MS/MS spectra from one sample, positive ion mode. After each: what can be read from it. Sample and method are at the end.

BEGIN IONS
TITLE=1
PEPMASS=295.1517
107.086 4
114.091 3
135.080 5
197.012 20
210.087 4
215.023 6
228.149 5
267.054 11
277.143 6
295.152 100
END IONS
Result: Best ion formula, uncertain: C14H24NaO5+. This spectrum alone may not be enough to confirm it. Eluted at 365 s.

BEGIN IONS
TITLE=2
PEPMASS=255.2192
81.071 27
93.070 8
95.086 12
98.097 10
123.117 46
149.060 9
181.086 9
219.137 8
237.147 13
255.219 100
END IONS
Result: By mass alone: 98.097 C6H12N+. Eluted at 369 s.

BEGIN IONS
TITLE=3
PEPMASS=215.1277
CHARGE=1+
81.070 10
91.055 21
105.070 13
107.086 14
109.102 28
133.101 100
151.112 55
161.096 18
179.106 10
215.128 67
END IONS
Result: A weak lead: FA 11:2;O2, C11H18O4, [M+H]+. Eluted at 369 s.
Annotated peaks: 215.128: C11H19O4+ (precursor); 179.106: C11H15O2+ (loss of 2 H2O); 161.096: C11H13O+ (loss of 3 H2O); 151.112: C10H15O+ (loss of CH2O2 + H2O); 133.101: C10H13+ (loss of CH6O4); 109.102: C8H13+ (loss of C3H6O4); 107.086: C8H11+ (loss of C3H8O4); 105.070: C8H9+ (loss of C3H10O4); 91.055: C7H7+ (loss of C4H12O4); 81.070: C6H9+ (loss of C5H10O4)

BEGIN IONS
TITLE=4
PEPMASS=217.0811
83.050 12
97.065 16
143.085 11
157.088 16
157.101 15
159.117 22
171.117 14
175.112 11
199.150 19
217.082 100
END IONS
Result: By mass alone: 157.101 C12H13+, 143.085 C11H11+, 83.050 C5H7O+. Eluted at 369 s.

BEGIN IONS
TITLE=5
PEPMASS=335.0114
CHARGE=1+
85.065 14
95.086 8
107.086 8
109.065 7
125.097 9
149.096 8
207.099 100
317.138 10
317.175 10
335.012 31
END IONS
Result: By mass alone: 125.097 C8H13O+, 109.065 C7H9O+, 107.086 C8H11+, 95.086 C7H11+, 85.065 C5H9O+. Eluted at 375 s.

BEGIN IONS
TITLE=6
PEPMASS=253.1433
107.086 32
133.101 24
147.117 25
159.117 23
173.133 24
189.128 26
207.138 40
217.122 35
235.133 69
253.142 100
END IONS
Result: Precursor loses H2O to 235.133, 2 H2O to 217.122, CH2O2 to 207.138, C6H10O4 to 107.086. By mass alone: 173.133 C13H17+, 159.117 C12H15+, 147.117 C11H15+, 133.101 C10H13+, 107.086 C8H11+. Eluted at 376 s.

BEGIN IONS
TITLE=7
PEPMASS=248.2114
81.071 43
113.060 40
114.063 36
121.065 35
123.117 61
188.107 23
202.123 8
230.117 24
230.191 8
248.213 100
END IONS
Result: Best ion formula, uncertain: C15H26N3+. Eluted at 377 s.

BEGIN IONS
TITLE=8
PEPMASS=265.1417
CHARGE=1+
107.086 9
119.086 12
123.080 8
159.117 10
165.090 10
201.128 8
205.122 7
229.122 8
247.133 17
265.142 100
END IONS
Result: Precursor loses H2O to 247.133, 2 H2O to 229.122, C2H4O2 to 205.122. By mass alone: 159.117 C12H15+, 123.080 C8H11O+, 119.086 C9H11+, 107.086 C8H11+. Eluted at 377 s.

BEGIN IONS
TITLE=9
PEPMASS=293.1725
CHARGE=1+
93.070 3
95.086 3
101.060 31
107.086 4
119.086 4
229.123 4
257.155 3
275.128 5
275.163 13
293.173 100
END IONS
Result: Likely formula C15H26O4 ([M+Na]+, ion C15H26NaO4+). Eluted at 379 s.
Annotated peaks: 293.173: C15H26NaO4+ (precursor); 275.163: C15H24NaO3+ (loss of H2O); 119.086: C9H11+ (loss of C6H15NaO4); 107.086: C8H11+ (loss of C7H15NaO4); 101.060: C5H9O2+ (loss of C10H17NaO2); 95.086: C7H11+ (loss of C8H15NaO4); 93.070: C7H9+

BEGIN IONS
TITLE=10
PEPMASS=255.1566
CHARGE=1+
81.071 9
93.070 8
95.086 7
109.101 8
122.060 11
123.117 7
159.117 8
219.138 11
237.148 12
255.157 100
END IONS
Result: Best ion formula, uncertain: C12H24NaO4+. This ion alone may not settle the call. Eluted at 399 s.
Annotated peaks: 255.157: C12H24NaO4+ (precursor); 159.117: C12H15+ (loss of H9NaO4); 123.117: C9H15+ (loss of C3H9NaO4); 109.101: C8H13+ (loss of C4H11NaO4); 95.086: C7H11+ (loss of C5H13NaO4); 93.070: C7H9+ (loss of C5H15NaO4); 81.071: C6H9+ (loss of C6H15NaO4)

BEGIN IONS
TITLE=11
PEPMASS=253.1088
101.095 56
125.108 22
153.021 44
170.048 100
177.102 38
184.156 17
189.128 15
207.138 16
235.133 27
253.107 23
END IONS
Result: By mass alone: 125.108 C7H13N2+. Ranked ion formulas (unconfirmed): C14H13N4O+ 0.09. Eluted at 402 s.

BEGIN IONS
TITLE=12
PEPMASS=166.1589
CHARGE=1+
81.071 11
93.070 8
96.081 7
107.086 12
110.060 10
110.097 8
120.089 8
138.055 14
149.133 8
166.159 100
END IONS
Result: The ion is C11H20N+. Possibly formed in the source. Eluted at 403 s.
Annotated peaks: 166.159: C11H20N+ (precursor); 149.133: C11H17+ (loss of NH3); 110.097: C7H12N+ (loss of C4H8); 107.086: C8H11+ (loss of C3H9N); 96.081: C6H10N+ (loss of C5H10); 93.070: C7H9+ (loss of C4H11N); 81.071: C6H9+ (loss of C5H11N)

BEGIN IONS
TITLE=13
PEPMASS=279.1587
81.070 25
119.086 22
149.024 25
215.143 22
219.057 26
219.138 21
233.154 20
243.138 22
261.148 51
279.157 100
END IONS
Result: Precursor loses 2 H2O to 243.138, CH2O2 to 233.154, C2H4O2 to 219.138, CH2O2 + H2O to 215.143. By mass alone: 119.086 C9H11+, 81.070 C6H9+. Eluted at 404 s.

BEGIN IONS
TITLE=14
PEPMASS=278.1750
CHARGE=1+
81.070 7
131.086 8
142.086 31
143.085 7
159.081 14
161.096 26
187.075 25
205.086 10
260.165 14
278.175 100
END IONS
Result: A weak lead: FA 12:5;O2 amide of isobutylamine, C16H23NO3, [M+H]+. Eluted at 409 s.
Annotated peaks: 278.175: C16H24NO3+ (precursor); 260.165: C16H22NO2+ (loss of H2O); 205.086: C12H13O3+ (loss of C4H11N); 161.096: C11H13O+ (loss of C5H11NO2); 159.081: C11H11O+ (loss of C5H13NO2); 143.085: C11H11+ (loss of C5H13NO3); 142.086: C7H12NO2+ (loss of C9H12O); 131.086: C10H11+ (loss of C6H13NO3); 81.070: C6H9+ (loss of C10H15NO3)

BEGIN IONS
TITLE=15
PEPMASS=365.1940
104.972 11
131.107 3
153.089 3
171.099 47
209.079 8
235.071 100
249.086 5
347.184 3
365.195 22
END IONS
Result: No annotation. Eluted at 412 s.

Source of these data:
Source given for the study: environmental samples
Acquired on: Q Exactive
Preparation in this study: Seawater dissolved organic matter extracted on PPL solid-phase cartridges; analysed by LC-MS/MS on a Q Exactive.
Setting: coastal survey (MBHUI)
Extract: PPL solid phase extraction
Material: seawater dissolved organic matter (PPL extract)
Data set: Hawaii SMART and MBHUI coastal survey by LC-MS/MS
Tags: DOM, Hawaii, Non-targeted LC-MS/MS
Repository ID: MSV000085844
